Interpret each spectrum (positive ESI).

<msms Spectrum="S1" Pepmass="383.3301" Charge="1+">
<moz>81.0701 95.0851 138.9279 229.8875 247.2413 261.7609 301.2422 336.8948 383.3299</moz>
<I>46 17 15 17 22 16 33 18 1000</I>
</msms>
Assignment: Best ion formula, uncertain: C27H43O+. It comes off at 21.7 min. Energy setting: 25.

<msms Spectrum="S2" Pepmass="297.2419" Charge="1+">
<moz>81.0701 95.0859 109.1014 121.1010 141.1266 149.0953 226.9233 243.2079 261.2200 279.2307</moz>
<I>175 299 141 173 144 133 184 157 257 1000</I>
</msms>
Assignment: Composition C18H33O3+; not identified further. This scan alone may not settle the call. It comes off at 21.7 min. Energy setting: 25.

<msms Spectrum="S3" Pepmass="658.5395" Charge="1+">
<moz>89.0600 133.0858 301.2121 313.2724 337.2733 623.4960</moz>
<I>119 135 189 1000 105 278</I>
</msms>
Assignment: Composition C41H72NO5+; not identified further. This scan alone may not settle the call. It comes off at 21.7 min. Energy setting: 25.

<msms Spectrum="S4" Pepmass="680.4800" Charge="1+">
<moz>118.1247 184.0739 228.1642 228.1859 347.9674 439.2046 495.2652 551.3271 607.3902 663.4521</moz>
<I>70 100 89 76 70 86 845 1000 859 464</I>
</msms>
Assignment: Likely Tris(2,4-di-tert-butylphenyl)phosphate, CC(C)(C)c1ccc(OP(=O)(Oc2ccc(C(C)(C)C)cc2C(C)(C)C)Oc2ccc(C(C)(C)C)cc2C(C)(C)C)c(C(C)(C)C)c1 or a close isomer (C42H63O4P, [M+NH4]+). Class: Organic phosphoric acids and derivatives. It comes off at 21.7 min. Energy setting: 25.
Peaks:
  184.0739: C5H15NO4P+
  439.2046: C26H32O4P+
  495.2652: C30H40O4P+ (loss of C12H27N)
  551.3271: C34H48O4P+ (loss of C8H19N)
  607.3902: C38H56O4P+ (loss of C4H11N)
  663.4521: C42H64O4P+ (loss of NH3)
Candidates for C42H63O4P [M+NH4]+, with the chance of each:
  Tris(2,4-di-tert-butylphenyl)phosphate, CC(C)(C)c1ccc(OP(=O)(Oc2ccc(C(C)(C)C)cc2C(C)(C)C)Oc2ccc(C(C)(C)C)cc2C(C)(C)C)c(C(C)(C)C)c1 0.36
  tris(3,5-ditert-butylphenyl) phosphate, CC(C)(C)c1cc(OP(=O)(Oc2cc(C(C)(C)C)cc(C(C)(C)C)c2)Oc2cc(C(C)(C)C)cc(C(C)(C)C)c2)cc(C(C)(C)C)c1 0.04
  none of these 0.60

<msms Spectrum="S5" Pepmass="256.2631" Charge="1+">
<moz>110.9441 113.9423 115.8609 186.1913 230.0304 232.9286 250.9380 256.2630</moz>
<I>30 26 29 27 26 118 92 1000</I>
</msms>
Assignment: Best ion formula, uncertain: C16H34NO+. This ion alone may not settle the call. It comes off at 21.7 min. Energy setting: 25.

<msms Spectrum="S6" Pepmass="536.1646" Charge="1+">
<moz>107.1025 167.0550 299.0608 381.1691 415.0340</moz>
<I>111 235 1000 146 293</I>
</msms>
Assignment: Reads as siloxane background ion. This scan alone may not settle the call. It comes off at 21.8 min. Energy setting: 25.

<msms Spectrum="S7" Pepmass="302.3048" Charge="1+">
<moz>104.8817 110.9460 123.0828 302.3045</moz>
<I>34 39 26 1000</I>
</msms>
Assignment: Composition C18H40NO2+; not identified further. It comes off at 21.8 min. Energy setting: 25.

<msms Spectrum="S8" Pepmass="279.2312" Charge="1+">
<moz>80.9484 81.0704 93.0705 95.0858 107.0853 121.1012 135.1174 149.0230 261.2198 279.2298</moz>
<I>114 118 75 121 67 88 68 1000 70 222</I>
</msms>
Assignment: Composition C18H31O2+; not identified further. The spectrum may be mixed. It comes off at 21.8 min. Energy setting: 25.

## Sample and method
Organism or sample type: Mus musculus
Mass spectrometer: Thermo Q Exactive Plus Orbitrap
Method: positive mode, reversed phase C18
Time: 3 h NAC
Treatment: 24 h fasting then N-acetylcysteine
Genotype: wild type
Material: liver
Sample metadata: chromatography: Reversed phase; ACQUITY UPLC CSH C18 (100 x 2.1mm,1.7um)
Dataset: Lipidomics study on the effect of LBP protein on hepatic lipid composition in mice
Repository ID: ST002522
